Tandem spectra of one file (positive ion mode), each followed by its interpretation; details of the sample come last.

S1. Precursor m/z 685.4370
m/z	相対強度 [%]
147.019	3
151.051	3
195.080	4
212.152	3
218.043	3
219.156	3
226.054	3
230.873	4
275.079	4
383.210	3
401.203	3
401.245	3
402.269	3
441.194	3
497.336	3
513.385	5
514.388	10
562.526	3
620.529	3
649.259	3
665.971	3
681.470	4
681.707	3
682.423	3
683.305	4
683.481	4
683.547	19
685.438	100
Tentative composition C42H63NaO4P+. Another ion of the same compound would help confirm this. Observed at 595 s.

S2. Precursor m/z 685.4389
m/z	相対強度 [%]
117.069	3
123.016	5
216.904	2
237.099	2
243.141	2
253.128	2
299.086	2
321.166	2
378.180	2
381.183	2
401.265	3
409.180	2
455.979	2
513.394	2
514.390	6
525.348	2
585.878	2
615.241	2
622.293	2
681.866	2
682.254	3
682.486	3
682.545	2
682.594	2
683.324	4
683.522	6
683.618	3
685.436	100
The ion is C42H63NaO4P+. Another ion of the same compound would help confirm this. Observed at 596 s.

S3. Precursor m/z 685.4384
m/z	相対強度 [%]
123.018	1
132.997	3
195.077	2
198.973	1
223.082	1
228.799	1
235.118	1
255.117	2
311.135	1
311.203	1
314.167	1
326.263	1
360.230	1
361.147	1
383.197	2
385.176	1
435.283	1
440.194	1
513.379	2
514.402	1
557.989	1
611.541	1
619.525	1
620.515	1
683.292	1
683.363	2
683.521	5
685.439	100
Tentative composition C42H63NaO4P+. Another ion of the same compound would help confirm this. Observed at 597 s.

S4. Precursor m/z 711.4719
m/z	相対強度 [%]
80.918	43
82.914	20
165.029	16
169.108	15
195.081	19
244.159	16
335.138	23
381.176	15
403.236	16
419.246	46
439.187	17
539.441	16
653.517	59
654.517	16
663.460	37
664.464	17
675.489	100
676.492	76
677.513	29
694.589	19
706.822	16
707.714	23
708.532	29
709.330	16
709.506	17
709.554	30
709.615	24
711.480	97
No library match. Formula: undetermined. Neutral losses: HCl to 675.489. Low-mass fragments fit 169.108 C7H13N4O+. Observed at 598 s.

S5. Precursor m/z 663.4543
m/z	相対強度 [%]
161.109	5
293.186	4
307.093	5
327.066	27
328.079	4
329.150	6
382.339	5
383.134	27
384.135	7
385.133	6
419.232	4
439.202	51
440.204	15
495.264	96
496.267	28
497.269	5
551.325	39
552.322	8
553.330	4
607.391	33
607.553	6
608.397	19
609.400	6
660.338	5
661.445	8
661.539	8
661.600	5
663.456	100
Likely Tris(2,4-di-tert-butylphenyl)phosphate, CC(C)(C)c1ccc(OP(=O)(Oc2ccc(C(C)(C)C)cc2C(C)(C)C)Oc2ccc(C(C)(C)C)cc2C(C)(C)C)c(C(C)(C)C)c1 (C42H63O4P, [M+H]+). Likely class: Organic phosphoric acids and derivatives. Observed at 600 s.
Assigned peaks: m/z 419.232 C24H36O4P+ | m/z 439.202 C26H32O4P+ | m/z 495.264 C30H40O4P+ | m/z 607.391 C38H56O4P+ | m/z 608.397 C38H57O4P+• | m/z 663.456 precursor
Ranked candidates for C42H63O4P [M+H]+: Tris(2,4-di-tert-butylphenyl)phosphate, CC(C)(C)c1ccc(OP(=O)(Oc2ccc(C(C)(C)C)cc2C(C)(C)C)Oc2ccc(C(C)(C)C)cc2C(C)(C)C)c(C(C)(C)C)c1: 81% | other: 19%

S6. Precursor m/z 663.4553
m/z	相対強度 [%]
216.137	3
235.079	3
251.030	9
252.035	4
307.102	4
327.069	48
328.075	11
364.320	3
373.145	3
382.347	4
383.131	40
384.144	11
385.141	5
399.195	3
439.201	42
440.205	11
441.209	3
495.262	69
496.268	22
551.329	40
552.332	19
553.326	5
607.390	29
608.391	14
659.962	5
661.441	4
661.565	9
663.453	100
The ion is C42H64O4P+. Observed at 601 s.

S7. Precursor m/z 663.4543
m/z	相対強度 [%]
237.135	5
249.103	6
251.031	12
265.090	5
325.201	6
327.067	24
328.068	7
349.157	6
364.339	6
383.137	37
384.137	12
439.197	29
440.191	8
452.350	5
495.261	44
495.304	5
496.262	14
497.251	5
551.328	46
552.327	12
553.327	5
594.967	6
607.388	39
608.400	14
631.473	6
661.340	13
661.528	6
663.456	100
Tentatively Tris(2,4-di-tert-butylphenyl)phosphate, CC(C)(C)c1ccc(OP(=O)(Oc2ccc(C(C)(C)C)cc2C(C)(C)C)Oc2ccc(C(C)(C)C)cc2C(C)(C)C)c(C(C)(C)C)c1 or a related isomer (C42H63O4P, [M+H]+). Observed at 602 s.

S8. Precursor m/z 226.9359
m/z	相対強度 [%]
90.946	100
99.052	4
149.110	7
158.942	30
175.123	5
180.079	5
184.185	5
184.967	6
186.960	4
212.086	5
Reads as inorganic or metal-containing ion. Observed at 605 s.

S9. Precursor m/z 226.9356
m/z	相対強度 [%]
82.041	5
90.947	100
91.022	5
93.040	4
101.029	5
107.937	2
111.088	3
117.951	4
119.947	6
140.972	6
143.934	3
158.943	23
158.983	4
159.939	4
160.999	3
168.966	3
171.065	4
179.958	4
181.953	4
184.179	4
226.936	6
Reads as inorganic or metal-containing ion. Observed at 605 s.

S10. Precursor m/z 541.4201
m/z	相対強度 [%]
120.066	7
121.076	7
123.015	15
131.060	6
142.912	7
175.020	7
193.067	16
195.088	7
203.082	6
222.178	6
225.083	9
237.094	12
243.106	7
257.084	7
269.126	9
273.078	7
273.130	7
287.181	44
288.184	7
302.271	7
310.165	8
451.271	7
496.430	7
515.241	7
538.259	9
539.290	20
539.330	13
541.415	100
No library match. Formula: undetermined. Low-mass fragments fit 131.060 C8H7N2+, 121.076 C7H9N2+, 120.066 C4H10NO3+. Observed at 614 s.

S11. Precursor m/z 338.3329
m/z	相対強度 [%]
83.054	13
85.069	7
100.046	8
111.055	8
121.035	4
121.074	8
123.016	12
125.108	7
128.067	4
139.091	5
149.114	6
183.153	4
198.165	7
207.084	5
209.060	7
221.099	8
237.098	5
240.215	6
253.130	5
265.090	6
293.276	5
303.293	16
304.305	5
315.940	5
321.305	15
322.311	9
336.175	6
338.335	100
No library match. Formula: undetermined. Neutral losses: NH3 to 321.305. Low-mass fragments fit 111.055 C5H7N2O+. Observed at 616 s.

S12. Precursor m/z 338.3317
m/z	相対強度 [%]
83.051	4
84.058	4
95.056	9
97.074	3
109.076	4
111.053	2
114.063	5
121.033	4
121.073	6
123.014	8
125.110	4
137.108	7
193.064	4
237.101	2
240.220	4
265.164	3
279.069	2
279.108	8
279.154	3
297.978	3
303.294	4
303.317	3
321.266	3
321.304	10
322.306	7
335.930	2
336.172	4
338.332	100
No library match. Formula: undetermined. Neutral losses: NH3 to 321.304, H2O + NH3 to 303.294. Low-mass fragments fit 137.108 C8H13N2+, 109.076 C6H9N2+. Observed at 616 s.

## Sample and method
Species: Homo sapiens
Instrument: maXis
This injection: material: feces on swab; treatment: storage in 95% ethanol
Study: 20200205 FecalKit LCMS Evaluation
Accession: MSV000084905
